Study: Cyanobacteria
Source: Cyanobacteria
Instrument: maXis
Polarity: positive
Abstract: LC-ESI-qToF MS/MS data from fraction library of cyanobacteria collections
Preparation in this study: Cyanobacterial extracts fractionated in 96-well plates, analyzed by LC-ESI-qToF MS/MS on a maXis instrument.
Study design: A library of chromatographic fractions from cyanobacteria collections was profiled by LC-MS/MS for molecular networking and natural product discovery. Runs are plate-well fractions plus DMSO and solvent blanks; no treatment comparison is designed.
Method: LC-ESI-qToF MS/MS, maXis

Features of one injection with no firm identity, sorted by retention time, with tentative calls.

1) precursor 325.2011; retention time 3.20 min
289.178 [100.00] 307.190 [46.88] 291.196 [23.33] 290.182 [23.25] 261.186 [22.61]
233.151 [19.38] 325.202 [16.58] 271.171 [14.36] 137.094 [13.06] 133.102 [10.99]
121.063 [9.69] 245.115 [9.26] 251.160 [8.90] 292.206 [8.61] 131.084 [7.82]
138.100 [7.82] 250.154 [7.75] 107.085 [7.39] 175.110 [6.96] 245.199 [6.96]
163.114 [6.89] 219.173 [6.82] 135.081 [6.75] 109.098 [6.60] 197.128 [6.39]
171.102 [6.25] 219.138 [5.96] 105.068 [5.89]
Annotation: Ion formula probably C18H29O5+. (p = 0.81)

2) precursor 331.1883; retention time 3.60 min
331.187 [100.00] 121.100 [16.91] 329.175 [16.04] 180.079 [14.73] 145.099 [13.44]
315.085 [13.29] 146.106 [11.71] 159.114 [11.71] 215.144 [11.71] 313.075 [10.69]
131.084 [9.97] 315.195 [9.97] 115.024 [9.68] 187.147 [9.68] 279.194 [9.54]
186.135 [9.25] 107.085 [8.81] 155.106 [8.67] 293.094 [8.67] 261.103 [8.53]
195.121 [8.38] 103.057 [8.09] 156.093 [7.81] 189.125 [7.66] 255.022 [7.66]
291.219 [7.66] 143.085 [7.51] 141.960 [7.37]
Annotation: Ion formula probably C20H27O4+. This scan alone may not settle the call.

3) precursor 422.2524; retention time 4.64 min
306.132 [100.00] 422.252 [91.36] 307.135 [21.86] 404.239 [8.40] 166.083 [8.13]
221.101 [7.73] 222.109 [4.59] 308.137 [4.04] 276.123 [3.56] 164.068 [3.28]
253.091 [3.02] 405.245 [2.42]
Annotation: Ion formula probably C21H37NNaO6+. (p = 0.76)

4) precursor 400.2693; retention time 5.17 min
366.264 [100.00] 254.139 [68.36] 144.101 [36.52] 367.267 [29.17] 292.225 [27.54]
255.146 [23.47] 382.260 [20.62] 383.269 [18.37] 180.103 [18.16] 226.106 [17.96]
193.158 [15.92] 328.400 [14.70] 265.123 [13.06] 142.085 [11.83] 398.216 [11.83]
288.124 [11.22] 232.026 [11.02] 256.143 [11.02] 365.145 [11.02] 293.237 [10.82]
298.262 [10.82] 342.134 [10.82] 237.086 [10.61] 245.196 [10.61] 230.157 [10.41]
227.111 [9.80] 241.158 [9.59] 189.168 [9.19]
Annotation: Ion formula probably C21H38NO6+. (p = 0.54)

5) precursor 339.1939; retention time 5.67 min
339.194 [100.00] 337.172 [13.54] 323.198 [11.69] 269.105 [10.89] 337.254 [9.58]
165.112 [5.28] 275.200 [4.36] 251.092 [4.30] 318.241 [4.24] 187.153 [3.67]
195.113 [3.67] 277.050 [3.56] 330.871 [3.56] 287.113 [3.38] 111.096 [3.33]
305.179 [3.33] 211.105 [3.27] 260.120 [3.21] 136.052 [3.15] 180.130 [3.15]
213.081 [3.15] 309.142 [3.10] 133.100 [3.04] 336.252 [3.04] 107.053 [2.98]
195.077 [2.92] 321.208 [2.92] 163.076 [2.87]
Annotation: Ion formula probably C20H28NaO3+. Another ion of the same compound would help confirm this.

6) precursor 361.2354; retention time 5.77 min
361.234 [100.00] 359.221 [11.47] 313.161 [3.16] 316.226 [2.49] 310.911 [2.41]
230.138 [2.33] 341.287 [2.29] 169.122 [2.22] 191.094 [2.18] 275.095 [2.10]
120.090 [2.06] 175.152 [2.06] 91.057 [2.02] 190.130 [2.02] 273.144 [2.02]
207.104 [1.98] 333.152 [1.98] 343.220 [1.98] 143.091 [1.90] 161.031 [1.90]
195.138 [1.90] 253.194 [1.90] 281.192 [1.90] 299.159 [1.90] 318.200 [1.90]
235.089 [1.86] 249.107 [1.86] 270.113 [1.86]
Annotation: Ion formula probably C22H33O4+. This scan alone may not settle the call.

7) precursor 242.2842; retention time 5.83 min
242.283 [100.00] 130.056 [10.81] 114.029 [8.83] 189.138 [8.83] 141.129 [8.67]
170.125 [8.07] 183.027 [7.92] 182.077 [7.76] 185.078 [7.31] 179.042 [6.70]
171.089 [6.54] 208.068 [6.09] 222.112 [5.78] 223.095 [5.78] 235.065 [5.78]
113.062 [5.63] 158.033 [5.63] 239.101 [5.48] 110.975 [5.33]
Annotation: Ion formula probably C16H36N+.

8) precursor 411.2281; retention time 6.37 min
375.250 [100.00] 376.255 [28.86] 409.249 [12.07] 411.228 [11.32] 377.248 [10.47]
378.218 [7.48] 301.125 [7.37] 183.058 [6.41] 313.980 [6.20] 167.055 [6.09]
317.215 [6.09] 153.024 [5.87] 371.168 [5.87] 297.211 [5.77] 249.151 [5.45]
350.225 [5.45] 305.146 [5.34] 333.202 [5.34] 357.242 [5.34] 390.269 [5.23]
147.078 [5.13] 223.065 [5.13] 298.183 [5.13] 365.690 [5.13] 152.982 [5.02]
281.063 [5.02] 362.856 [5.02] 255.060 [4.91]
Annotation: Ion formula probably C21H37ClNaO4+. (p = 0.54)
